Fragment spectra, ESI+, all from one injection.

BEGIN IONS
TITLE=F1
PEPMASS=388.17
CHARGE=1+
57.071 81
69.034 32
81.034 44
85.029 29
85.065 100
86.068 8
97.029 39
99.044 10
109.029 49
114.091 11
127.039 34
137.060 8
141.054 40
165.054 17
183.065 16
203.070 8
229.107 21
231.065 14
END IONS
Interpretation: Tentative composition C18H27O9+. What was isolated is the M+1 isotope of that ion. (p = 0.50). Elutes at 172 s.

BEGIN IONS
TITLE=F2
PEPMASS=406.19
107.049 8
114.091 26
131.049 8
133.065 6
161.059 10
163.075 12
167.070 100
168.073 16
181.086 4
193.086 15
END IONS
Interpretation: Small ions: 114.091 C6H12NO+, 107.049 C7H7O+. Elutes at 131 s.

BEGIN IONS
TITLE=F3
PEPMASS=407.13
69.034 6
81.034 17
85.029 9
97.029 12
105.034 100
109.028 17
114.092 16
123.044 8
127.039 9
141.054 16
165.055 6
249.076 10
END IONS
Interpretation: Small ions: 141.054 C7H9O3+, 127.039 C6H7O3+, 123.044 C7H7O2+, 114.092 C6H12NO+, 109.028 C6H5O2+, 97.029 C5H5O2+, 85.029 C4H5O2+, 81.034 C5H5O+, 69.034 C4H5O+. Elutes at 173 s.

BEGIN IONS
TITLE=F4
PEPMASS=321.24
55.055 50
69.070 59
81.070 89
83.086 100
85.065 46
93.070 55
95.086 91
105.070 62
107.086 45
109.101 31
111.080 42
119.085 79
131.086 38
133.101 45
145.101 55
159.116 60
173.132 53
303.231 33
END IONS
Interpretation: Small ions: 119.085 C9H11+, 111.080 C7H11O+, 109.101 C8H13+, 107.086 C8H11+, 105.070 C8H9+, 95.086 C7H11+, 93.070 C7H9+, 85.065 C5H9O+, 83.086 C6H11+, 81.070 C6H9+, 69.070 C5H9+, 55.055 C4H7+. Elutes at 167 s.

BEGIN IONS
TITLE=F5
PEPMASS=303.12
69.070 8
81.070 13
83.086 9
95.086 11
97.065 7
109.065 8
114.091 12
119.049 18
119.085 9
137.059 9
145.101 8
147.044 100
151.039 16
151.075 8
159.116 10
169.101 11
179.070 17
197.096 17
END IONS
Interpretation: Small ions: 159.116 C12H15+, 145.101 C11H13+, 119.085 C9H11+, 114.091 C6H12NO+, 109.065 C7H9O+, 97.065 C6H9O+, 95.086 C7H11+, 83.086 C6H11+, 81.070 C6H9+, 69.070 C5H9+. Elutes at 167 s.

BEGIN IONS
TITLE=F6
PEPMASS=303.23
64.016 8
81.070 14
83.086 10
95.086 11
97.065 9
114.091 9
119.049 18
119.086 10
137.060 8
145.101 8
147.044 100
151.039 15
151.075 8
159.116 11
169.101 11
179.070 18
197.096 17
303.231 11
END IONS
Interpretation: Small ions: 159.116 C12H15+, 145.101 C11H13+, 119.086 C9H11+, 97.065 C6H9O+, 95.086 C7H11+, 83.086 C6H11+, 81.070 C6H9+. Elutes at 167 s.

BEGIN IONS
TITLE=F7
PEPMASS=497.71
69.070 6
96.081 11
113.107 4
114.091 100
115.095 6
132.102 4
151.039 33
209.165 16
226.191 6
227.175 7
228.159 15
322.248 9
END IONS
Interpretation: Small ions: 114.091 C6H12NO+, 96.081 C6H10N+, 69.070 C5H9+. Elutes at 154 s.

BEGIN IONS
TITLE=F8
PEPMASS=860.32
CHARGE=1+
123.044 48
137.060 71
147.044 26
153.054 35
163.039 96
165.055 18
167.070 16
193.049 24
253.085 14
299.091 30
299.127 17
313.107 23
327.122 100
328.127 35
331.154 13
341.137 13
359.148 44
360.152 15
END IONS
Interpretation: Small ions: 153.054 C8H9O3+, 123.044 C7H7O2+. Elutes at 177 s.

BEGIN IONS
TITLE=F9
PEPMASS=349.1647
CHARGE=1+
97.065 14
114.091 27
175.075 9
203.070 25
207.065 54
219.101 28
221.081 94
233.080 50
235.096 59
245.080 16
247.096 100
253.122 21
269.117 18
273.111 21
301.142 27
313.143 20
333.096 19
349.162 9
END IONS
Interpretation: Small ions: 97.065 C6H9O+. Elutes at 181 s.

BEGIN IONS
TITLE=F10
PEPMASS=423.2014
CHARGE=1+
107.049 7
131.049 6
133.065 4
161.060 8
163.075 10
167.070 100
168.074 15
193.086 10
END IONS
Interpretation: Small ions: 107.049 C7H7O+. Elutes at 132 s.

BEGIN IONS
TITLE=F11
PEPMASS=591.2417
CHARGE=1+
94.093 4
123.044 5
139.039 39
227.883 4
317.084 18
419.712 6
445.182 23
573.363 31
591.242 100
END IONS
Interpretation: Small ions: 139.039 C7H7O3+, 123.044 C7H7O2+. Elutes at 136 s.

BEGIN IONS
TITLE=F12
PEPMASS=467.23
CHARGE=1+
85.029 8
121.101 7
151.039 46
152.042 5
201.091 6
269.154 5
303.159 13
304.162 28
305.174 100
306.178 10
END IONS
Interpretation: Small ions: 121.101 C9H13+, 85.029 C4H5O2+. Elutes at 155 s.

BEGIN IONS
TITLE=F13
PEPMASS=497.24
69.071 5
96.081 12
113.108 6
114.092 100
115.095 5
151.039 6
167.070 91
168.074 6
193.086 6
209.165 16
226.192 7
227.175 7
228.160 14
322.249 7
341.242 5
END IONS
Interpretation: Small ions: 114.092 C6H12NO+, 113.108 C6H13N2+, 96.081 C6H10N+, 69.071 C5H9+. Elutes at 161 s.

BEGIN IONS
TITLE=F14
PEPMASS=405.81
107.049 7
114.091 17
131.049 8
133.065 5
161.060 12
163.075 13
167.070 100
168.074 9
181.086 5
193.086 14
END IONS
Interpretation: Small ions: 114.091 C6H12NO+, 107.049 C7H7O+. Elutes at 131 s.

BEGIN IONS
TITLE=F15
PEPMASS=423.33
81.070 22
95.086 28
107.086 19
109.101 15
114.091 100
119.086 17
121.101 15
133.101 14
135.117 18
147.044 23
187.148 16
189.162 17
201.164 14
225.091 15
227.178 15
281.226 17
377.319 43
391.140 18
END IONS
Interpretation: Small ions: 135.117 C10H15+, 133.101 C10H13+, 121.101 C9H13+, 119.086 C9H11+, 114.091 C6H12NO+, 109.101 C8H13+, 107.086 C8H11+, 95.086 C7H11+, 81.070 C6H9+. Elutes at 166 s.

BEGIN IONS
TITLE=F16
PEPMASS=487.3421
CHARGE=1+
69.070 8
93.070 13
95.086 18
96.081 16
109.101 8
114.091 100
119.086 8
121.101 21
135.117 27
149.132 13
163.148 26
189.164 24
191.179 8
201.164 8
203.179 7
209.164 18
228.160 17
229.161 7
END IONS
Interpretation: Small ions: 163.148 C12H19+, 149.132 C11H17+, 135.117 C10H15+, 121.101 C9H13+, 119.086 C9H11+, 114.091 C6H12NO+, 109.101 C8H13+, 96.081 C6H10N+, 95.086 C7H11+, 93.070 C7H9+, 69.070 C5H9+. Elutes at 166 s.

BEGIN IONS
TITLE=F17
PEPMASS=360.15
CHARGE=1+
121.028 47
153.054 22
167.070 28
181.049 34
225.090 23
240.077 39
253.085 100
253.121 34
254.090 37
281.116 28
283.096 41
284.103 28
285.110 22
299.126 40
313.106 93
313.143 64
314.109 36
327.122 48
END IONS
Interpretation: No annotation. Elutes at 170 s.

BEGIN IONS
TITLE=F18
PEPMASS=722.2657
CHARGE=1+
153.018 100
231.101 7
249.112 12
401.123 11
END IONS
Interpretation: Unknown. Elutes at 148 s.

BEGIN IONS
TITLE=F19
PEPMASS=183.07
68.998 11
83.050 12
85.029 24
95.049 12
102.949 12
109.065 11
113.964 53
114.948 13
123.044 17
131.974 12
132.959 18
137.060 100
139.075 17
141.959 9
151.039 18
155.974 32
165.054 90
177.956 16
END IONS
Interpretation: Small ions: 109.065 C7H9O+. Elutes at 173 s.

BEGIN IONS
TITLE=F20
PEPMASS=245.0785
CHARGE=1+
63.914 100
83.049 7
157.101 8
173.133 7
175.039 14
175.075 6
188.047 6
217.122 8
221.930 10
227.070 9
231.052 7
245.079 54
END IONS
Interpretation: Small ions: 83.049 C5H7O+. Elutes at 170 s.

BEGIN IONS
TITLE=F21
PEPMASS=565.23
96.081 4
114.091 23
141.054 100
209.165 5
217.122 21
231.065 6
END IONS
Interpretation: Small ions: 141.054 C7H9O3+, 114.091 C6H12NO+. Elutes at 173 s.

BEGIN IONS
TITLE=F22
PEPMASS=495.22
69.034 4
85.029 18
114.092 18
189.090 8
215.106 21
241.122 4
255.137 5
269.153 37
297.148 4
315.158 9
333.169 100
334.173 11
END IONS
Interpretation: Small ions: 114.092 C6H12NO+, 85.029 C4H5O2+. Elutes at 170 s.

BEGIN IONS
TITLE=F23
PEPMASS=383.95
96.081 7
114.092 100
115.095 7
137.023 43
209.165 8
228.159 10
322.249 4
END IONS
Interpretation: Small ions: 114.092 C6H12NO+, 96.081 C6H10N+. Elutes at 164 s.

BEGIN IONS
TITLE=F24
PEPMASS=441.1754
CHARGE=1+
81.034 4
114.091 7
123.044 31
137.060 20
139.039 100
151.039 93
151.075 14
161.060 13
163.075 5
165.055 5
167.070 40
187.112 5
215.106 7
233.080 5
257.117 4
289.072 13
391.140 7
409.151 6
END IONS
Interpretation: Small ions: 139.039 C7H7O3+, 123.044 C7H7O2+, 114.091 C6H12NO+. Elutes at 139 s.

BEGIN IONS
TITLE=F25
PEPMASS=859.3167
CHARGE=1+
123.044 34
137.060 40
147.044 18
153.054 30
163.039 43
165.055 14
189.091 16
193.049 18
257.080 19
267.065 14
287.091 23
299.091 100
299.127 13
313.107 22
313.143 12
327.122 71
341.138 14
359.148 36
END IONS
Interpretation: Small ions: 153.054 C8H9O3+, 123.044 C7H7O2+. Elutes at 159 s.

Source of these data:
Organism: Euphorbiaceae
Instrument: Q-Exactive Plus
Study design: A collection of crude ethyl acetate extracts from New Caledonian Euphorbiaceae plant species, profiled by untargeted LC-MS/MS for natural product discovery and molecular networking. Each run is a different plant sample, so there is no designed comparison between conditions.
Preparation in this study: Crude EtOAc extracts of plant material; Q-Exactive Plus, data-dependent MS2, positive ionisation mode.
Method: Q-Exactive Plus, ddMS2, positive mode
Extract: ethyl acetate
Material: plant crude extract
Setting: New Caledonia
Dataset: New Caledonian Euphorbiaceae part1
Keywords: euphorbiaceae, new-caledonia
